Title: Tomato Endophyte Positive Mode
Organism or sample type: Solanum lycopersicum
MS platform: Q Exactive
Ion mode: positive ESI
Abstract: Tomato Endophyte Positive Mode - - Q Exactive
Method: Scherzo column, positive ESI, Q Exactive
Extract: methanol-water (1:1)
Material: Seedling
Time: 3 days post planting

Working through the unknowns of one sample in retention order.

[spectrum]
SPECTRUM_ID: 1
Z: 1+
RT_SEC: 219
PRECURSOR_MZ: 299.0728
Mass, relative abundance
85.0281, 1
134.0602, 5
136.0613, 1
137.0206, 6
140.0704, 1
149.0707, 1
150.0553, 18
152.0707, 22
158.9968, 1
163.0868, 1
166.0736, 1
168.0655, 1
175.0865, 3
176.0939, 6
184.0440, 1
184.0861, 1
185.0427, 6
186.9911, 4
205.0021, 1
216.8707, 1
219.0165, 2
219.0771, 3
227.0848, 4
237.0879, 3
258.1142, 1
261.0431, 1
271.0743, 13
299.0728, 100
Tentative composition C11H16NaO8+. Another ion of the same compound would help confirm this.

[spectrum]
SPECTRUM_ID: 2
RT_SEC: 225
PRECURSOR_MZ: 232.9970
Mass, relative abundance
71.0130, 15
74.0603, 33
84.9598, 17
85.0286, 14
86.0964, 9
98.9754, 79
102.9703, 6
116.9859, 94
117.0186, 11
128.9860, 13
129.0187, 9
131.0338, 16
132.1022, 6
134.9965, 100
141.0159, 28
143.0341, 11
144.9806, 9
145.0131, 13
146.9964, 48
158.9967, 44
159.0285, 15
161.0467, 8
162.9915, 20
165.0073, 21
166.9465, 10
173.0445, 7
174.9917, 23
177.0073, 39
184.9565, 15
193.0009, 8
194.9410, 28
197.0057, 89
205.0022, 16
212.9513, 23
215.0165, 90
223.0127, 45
Mass differences fit CO to 205.0022, C2H2O3 to 158.9967, C3H2O3 to 146.9964. Fragments with one fitting formula: 145.0131 C5H5O5+, 129.0187 C5H5O4+, 117.0186 C4H5O4+, 85.0286 C4H5O2+, 71.0130 C3H3O2+.

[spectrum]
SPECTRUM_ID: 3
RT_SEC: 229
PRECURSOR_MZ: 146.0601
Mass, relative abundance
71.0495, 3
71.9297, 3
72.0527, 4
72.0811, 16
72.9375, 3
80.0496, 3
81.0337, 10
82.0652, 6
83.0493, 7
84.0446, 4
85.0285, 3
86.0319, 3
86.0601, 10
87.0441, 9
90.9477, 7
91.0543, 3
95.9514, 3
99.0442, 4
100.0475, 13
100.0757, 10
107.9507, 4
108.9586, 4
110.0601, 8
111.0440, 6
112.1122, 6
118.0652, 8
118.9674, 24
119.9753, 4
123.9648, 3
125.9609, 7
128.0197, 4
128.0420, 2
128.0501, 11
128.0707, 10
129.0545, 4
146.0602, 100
Tentative composition C9H8NO+. Possibly formed in the source.

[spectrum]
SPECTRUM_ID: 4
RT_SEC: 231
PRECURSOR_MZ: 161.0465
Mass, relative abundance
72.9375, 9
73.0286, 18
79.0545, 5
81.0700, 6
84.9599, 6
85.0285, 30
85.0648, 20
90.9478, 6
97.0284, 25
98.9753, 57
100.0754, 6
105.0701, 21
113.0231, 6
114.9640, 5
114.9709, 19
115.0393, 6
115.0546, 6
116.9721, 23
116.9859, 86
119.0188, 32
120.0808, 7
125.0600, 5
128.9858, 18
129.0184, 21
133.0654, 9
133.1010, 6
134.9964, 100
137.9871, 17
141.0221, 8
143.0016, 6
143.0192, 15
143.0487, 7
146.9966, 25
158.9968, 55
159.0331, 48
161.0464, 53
Fragments with one fitting formula: 129.0184 C5H5O4+, 115.0546 C9H7+, 115.0393 C5H7O3+, 100.0754 C5H10NO+, 97.0284 C5H5O2+, 85.0648 C5H9O+, 85.0285 C4H5O2+, 81.0700 C6H9+, 79.0545 C6H7+, 73.0286 C3H5O2+.

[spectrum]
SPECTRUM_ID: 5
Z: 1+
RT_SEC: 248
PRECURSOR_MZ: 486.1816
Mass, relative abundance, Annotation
73.0287, 4, C3H5O2+
101.0235, 18, C4H5O3+
129.0184, 17, C5H5O4+
129.0547, 15, C6H9O3+
130.0499, 6, 
131.0454, 13, 
157.0132, 18, C6H5O5+
157.0501, 11, C7H9O4+
175.0243, 10, C6H7O6+
175.0603, 5, C7H11O5+
177.0331, 7, 
179.0290, 5, 
185.0439, 6, C8H9O5+
203.0551, 100, C8H11O6+
205.9266, 4, 
221.0660, 13, C8H13O7+
231.0438, 4, 
237.9322, 6, 
243.9432, 11, 
267.8820, 21, 
267.9435, 5, 
268.8909, 5, 
285.8937, 16, 
293.9578, 15, 
303.0695, 4, 
308.8757, 6, 
323.9097, 10, 
331.0651, 5, 
349.0769, 6, 
357.0706, 18, 
387.0924, 17, C16H19O11+
387.9849, 31, 
405.1032, 30, C16H21O12+
423.1142, 11, C16H23O13+
447.3474, 4, 
486.1805, 22, C18H32NO14+ (precursor)
C18H32NO14+; most likely C18H28O14 as [M+NH4]+. No structure assigned. Estimated probability 0.88.

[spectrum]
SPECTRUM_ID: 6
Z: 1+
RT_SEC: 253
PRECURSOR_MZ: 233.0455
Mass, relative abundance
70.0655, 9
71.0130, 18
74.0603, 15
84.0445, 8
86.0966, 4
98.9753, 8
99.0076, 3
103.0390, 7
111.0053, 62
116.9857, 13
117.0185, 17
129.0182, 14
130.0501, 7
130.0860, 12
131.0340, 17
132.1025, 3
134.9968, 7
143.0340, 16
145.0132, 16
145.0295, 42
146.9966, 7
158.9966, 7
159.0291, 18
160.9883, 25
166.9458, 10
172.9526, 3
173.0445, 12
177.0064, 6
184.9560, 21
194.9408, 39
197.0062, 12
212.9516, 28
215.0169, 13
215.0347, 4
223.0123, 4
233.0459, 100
Fragments with one fitting formula: 130.0501 C5H8NO3+, 84.0445 C4H6NO+, 74.0603 C3H8NO+, 71.0130 C3H3O2+, 70.0655 C4H8N+. Often a marker: 70.0655 (proline immonium); isomers are possible.

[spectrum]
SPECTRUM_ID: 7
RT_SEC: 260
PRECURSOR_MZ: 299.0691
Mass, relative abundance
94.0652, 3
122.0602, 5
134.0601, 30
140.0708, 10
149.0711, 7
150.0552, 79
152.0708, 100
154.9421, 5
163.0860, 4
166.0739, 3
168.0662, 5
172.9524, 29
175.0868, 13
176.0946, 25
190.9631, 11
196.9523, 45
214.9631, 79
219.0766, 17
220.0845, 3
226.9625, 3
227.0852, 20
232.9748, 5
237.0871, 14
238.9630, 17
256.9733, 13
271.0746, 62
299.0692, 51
Mass differences fit CO to 271.0746. Fragments with one fitting formula: 152.0708 C8H10NO2+, 140.0708 C7H10NO2+, 122.0602 C7H8NO+.

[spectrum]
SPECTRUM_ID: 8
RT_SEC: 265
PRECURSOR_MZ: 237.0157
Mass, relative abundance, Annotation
83.0493, 41, C5H7O+
85.0286, 3, 
93.0336, 17, C6H5O+
94.0651, 15, 
97.0285, 6, C5H5O2+
98.9842, 8, H4O4P+
99.0078, 4, 
104.0494, 3, 
111.0441, 70, C6H7O2+
118.0652, 10, 
120.0444, 5, 
120.0808, 6, 
121.0284, 14, C7H5O2+
136.0758, 28, 
139.0390, 100, C7H7O3+
146.0601, 35, 
150.0549, 9, 
164.0707, 5, 
174.0551, 23, 
191.0097, 4, C6H8O5P+
192.0655, 22, 
202.0498, 7, 
213.9228, 7, 
219.0056, 11, C7H8O6P+
220.0607, 6, 
237.0164, 3, C7H10O7P+ (precursor)
Tentative composition C7H10O7P+. Estimated probability 0.82.

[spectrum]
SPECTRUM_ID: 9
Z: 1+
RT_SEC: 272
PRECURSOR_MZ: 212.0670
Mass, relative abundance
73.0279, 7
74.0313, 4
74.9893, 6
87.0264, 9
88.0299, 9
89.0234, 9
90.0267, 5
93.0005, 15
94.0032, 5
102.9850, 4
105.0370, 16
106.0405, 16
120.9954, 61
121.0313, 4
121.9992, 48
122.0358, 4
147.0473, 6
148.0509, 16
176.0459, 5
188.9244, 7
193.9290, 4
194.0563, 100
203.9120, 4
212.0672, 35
Tentative composition C7H15O5S+. The selected precursor is its M+1 isotope peak.

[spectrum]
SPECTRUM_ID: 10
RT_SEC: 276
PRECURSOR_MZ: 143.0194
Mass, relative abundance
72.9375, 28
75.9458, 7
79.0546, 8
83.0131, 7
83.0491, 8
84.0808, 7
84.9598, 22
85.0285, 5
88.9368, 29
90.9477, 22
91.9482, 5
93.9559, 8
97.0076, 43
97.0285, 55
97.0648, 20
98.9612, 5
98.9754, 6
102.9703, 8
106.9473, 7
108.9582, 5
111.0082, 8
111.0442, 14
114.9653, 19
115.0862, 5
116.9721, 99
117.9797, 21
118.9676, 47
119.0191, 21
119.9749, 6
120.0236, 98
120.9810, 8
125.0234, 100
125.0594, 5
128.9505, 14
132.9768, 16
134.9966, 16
Fragments with one fitting formula: 97.0285 C5H5O2+, 85.0285 C4H5O2+.

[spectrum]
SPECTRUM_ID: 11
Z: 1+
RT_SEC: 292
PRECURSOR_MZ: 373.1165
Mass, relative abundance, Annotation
72.9373, 3, 
85.0284, 5, C4H5O2+
87.0265, 7, C4H7S+
89.0234, 4, C3H5O3+
90.9478, 4, 
93.0005, 5, C2H5O2S+
105.0370, 23, C4H9OS+
120.9954, 35, C3H5O3S+
121.0318, 6, C4H9O2S+
132.9585, 6, C3HO4S+
147.0474, 8, C6H11O2S+
158.9737, 4, 
164.9845, 24, C4H5O5S+
193.0530, 52, C7H13O4S+
198.9689, 15, 
200.9838, 3, 
206.9946, 6, 
211.0636, 100, C7H15O5S+
216.9804, 4, 
218.9944, 3, 
230.9953, 5, 
233.0108, 8, 
262.9309, 7, 
273.0046, 3, 
298.9516, 8, 
312.9655, 4, 
336.9676, 3, 
C13H25O10S+; most likely C13H24O10S as [M+H]+. No structure assigned. A better scan would help confirm this. Estimated probability 0.76.

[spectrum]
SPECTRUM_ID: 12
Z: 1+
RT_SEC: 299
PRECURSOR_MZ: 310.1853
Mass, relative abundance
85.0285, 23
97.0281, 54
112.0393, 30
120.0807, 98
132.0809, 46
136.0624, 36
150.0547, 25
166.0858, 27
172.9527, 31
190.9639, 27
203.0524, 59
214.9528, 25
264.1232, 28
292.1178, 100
Fragments with one fitting formula: 132.0809 C9H10N+, 120.0807 C8H10N+, 112.0393 C5H6NO2+, 97.0281 C5H5O2+, 85.0285 C4H5O2+. Often a marker: 120.0807 (phenylalanine immonium); isomers are possible.

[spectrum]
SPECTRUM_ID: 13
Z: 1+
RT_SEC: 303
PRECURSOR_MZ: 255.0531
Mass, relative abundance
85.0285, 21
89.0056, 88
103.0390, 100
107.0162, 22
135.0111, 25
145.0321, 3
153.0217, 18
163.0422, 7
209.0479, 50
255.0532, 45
Mass differences fit CH2O2 to 209.0479. Formula candidates: C8H15O7S+ (100% of fragment height). If C8H15O7S+: main product ions: 209.0479 C7H13O5S+, 163.0422 C6H11O3S+, 153.0217 C4H9O4S+, 135.0111 C4H7O3S+, 107.0162 C3H7O2S+, 103.0390 C4H7O3+, 89.0056 C3H5OS+, 85.0285 C4H5O2+.

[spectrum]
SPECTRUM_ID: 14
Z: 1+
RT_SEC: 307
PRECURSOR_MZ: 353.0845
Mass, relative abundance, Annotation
145.0261, 30, C7H6NaO2+
151.0393, 3, C8H7O3+
173.0210, 69, C8H6NaO3+
179.0338, 6, C9H7O4+
185.0420, 10, C6H10NaO5+
191.0315, 42, C8H8NaO4+
203.0526, 52, C6H12NaO6+
353.0847, 100, C14H18NaO9+ (precursor)
C14H18NaO9+; most likely C14H18O9 as [M+Na]+. No structure assigned. Class: Organooxygen compounds. Estimated probability 0.81.
Possible structures for C14H18O9 [M+Na]+ (probability): O=C(O)C(OC1OC(CO)C(O)C(O)C1O)c1ccc(O)cc1 (in silico) 0.16; something else 0.84

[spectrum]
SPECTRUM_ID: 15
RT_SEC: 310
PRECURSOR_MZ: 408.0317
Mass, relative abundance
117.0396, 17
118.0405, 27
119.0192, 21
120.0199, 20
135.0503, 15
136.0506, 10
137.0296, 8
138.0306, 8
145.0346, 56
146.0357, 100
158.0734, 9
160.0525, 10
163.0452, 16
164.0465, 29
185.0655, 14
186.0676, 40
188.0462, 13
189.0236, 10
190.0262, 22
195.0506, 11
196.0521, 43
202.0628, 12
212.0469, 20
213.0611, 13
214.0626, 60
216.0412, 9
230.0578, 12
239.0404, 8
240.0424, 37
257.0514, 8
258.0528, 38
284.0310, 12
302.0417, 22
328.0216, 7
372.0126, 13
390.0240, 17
No confident match or formula.
